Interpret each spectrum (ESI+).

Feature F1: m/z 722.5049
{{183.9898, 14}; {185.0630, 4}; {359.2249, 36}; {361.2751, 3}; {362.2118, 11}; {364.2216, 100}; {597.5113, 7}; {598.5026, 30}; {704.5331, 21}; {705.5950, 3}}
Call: Ion formula C41H73NO7P+; adduct and structure open. Likely class: Glycerophospholipids. This scan alone may not settle the call. Estimated probability 0.97. RT 53.6 min.

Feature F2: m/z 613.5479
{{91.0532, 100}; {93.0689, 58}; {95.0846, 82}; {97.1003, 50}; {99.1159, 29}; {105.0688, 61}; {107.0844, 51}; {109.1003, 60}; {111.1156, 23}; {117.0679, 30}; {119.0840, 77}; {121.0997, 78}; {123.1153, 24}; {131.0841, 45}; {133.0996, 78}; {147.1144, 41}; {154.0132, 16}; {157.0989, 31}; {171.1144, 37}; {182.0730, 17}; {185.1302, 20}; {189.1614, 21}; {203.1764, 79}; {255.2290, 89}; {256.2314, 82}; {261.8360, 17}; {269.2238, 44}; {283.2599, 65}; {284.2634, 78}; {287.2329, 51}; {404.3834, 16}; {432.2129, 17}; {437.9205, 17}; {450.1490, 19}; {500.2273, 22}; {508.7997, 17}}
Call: By mass alone: 121.0997 C9H13+, 95.0846 C7H11+, 91.0532 C7H7+. RT 52.5 min.

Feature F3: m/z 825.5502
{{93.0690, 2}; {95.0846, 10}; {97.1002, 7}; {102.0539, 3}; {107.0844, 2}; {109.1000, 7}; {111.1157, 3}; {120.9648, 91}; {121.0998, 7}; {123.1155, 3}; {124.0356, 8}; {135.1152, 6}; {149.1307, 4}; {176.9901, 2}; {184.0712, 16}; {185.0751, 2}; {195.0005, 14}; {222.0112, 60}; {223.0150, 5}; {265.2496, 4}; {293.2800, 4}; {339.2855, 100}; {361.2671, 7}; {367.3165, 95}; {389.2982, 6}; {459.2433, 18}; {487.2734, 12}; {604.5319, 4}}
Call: Ion formula probably C44H83NaO10P+. Likely class: Glycerophospholipids. Estimated probability 0.61. RT 52.1 min.

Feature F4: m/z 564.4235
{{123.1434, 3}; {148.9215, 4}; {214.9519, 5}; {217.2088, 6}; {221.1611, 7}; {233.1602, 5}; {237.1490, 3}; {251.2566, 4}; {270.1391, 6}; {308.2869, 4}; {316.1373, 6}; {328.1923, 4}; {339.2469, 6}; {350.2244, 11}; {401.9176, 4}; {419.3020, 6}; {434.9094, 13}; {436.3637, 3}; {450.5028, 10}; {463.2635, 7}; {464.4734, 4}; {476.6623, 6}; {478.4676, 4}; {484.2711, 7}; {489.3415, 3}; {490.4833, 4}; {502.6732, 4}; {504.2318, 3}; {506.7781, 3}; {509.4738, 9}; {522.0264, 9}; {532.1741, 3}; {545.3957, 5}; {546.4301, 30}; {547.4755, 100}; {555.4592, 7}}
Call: Ion formula C30H62NO6S+; adduct and structure open. This scan alone may not settle the call. RT 50.1 min.

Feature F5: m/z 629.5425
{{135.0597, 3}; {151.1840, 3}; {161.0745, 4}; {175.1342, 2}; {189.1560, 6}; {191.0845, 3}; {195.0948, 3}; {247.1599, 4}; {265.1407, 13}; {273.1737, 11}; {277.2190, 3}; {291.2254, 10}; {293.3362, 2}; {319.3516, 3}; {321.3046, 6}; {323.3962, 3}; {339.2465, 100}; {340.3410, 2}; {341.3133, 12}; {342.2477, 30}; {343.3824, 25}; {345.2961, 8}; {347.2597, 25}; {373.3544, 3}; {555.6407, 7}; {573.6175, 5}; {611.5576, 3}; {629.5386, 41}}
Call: Ion formula C41H73O4+; adduct and structure open. This scan alone may not settle the call. Some main peaks are unassigned, so the spectrum may be mixed. RT 51.4 min.

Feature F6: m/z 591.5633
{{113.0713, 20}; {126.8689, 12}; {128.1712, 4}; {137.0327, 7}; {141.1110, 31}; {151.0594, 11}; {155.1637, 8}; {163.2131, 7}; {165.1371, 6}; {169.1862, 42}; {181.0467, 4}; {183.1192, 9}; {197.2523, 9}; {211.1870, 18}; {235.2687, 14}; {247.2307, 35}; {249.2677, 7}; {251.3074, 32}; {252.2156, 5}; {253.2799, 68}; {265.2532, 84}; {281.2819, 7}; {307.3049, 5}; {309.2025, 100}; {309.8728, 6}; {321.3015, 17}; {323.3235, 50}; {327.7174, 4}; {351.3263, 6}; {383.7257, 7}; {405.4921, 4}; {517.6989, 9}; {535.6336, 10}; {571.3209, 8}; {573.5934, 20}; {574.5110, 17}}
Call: By mass alone: 165.1371 C10H17N2+, 151.0594 C6H7N4O+, 137.0327 C6H5N2O2+. RT 54.9 min.

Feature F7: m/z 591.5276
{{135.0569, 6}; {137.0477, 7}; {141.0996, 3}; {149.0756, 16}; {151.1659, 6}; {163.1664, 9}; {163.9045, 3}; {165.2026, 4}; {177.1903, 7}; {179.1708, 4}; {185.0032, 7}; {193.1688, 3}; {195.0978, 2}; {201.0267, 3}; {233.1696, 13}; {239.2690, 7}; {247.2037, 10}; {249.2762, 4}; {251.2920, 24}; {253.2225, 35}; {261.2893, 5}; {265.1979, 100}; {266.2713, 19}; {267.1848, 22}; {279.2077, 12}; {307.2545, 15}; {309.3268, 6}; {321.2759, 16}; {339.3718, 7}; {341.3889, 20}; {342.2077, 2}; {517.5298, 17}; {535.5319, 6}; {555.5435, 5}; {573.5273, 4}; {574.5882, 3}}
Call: Ion formula C38H71O4+; adduct and structure open. This scan alone may not settle the call. RT 51.5 min.

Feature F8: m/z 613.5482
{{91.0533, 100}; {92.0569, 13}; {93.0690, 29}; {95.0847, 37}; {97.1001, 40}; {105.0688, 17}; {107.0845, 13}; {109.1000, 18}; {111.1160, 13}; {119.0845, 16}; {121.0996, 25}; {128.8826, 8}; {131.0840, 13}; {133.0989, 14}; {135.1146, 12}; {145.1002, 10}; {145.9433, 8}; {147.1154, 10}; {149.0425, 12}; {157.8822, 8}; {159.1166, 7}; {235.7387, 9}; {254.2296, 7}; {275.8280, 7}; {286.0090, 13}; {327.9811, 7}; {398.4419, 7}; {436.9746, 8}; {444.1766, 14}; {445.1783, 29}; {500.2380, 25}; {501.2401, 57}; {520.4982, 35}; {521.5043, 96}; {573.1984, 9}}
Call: By mass alone: 97.1001 C7H13+, 95.0847 C7H11+, 91.0533 C7H7+. RT 51.5 min.

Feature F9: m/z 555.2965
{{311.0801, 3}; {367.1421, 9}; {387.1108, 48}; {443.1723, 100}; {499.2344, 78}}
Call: Precursor loses C4H8 to 499.2344. Likely formula C36H43O3P ([M+H]+, ion C36H44O3P+). Likely class: Benzene and substituted derivatives. Estimated probability 0.86. RT 50.5 min.

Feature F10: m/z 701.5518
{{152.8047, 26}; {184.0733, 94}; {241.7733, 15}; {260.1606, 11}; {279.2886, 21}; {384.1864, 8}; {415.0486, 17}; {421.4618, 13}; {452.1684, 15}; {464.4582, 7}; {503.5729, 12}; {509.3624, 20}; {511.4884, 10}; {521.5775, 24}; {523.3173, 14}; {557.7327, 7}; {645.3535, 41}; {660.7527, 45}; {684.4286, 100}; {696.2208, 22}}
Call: Ion formula probably C39H78N2O6P+. Some main peaks are unassigned, so the spectrum may be mixed. RT 49.6 min.

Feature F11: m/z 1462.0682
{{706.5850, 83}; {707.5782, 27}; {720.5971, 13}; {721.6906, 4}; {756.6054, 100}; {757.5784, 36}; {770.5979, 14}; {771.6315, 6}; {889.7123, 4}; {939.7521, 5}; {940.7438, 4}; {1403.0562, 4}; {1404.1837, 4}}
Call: Ion formula probably C78H156N2NaO16P2+. This ion alone may not settle the call. Some main peaks are unassigned, so the spectrum may be mixed. RT 51.9 min.

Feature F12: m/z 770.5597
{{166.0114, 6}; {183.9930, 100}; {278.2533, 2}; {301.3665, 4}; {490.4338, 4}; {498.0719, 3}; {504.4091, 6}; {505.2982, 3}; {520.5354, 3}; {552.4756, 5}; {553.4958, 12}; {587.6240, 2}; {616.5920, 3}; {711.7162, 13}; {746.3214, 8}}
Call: Ion formula probably C41H82NNaO8P+. RT 53.2 min.

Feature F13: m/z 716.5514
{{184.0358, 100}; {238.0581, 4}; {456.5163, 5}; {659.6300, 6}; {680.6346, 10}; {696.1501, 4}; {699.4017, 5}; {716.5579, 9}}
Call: Ion formula probably C40H79NO7P+. Estimated probability 0.62. RT 53.2 min.

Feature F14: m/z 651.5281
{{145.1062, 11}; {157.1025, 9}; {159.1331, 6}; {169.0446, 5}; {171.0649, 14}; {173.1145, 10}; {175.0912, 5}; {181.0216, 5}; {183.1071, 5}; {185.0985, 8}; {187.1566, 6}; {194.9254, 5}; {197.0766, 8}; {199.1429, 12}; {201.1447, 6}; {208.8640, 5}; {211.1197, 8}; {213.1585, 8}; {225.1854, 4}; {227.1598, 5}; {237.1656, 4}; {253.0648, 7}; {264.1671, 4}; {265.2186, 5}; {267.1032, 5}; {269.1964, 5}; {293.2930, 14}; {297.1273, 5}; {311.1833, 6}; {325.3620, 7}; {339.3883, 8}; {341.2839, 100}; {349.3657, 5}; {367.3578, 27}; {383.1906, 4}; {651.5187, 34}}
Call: Ion formula C43H71O4+; adduct and structure open. This scan alone may not settle the call. RT 49.7 min.

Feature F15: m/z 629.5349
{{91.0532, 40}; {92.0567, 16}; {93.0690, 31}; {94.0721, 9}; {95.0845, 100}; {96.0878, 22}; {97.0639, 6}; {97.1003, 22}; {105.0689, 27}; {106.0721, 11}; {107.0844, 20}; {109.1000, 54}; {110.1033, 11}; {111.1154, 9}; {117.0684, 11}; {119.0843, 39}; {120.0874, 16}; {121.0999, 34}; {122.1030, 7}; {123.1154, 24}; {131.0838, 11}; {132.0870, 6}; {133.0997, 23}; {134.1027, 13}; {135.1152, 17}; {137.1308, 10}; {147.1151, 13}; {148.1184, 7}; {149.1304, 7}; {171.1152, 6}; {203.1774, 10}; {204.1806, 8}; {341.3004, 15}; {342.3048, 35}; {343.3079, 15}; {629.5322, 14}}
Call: By mass alone: 109.1000 C8H13+, 95.0845 C7H11+, 91.0532 C7H7+. Ranked ion formulas (unconfirmed): C43H69N2O+ (75% of fragment height). RT 50.3 min.

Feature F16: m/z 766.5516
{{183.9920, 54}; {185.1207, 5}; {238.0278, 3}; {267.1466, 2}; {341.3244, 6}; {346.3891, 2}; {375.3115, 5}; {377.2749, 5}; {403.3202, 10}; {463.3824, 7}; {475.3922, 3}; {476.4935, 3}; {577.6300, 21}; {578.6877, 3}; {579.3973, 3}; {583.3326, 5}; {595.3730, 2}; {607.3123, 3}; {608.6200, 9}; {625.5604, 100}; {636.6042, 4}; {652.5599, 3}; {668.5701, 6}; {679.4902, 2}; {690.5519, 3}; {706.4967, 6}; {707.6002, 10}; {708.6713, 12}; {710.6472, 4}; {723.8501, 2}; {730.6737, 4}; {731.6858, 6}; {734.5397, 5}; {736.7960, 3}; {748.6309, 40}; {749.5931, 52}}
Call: Ion formula probably C40H81NO10P+. Estimated probability 0.59. RT 50.0 min.

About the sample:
Species: Homo sapiens
Acquired on: LTQ Orbitrap Velos
Strain: Calu-3
Time: 24 h
Material: cultured lung cells, lipid extract
Extract: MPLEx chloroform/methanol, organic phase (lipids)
Method: lipidomics LC-MS/MS, positive mode, C18 column, LTQ Orbitrap Velos
Treatment: pandemic H1N1 influenza virus (Cal04)
Dataset: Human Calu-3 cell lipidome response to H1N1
Tags: omics, lipidomics, H7N9
